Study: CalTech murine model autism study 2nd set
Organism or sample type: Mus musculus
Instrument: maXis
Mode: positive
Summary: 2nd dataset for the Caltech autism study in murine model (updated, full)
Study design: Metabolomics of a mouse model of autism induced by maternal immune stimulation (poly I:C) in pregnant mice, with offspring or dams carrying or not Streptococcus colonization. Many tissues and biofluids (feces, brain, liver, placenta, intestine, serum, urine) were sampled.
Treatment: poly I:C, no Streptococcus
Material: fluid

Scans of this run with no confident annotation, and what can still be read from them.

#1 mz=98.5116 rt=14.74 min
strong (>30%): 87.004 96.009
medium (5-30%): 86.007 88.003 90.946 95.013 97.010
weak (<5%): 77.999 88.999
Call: No formula scored well. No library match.

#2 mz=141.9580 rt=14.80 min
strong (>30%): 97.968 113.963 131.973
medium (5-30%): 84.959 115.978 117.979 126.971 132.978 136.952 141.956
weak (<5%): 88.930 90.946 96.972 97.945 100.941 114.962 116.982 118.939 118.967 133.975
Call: Likely inorganic or metal-containing ion. Estimated probability 0.80.

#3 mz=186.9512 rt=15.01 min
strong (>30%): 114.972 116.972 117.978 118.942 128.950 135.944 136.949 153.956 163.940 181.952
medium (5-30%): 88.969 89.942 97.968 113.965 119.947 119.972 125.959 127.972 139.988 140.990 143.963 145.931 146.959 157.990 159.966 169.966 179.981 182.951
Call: Likely inorganic or metal-containing ion. A better scan would help confirm this. Estimated probability 0.78.
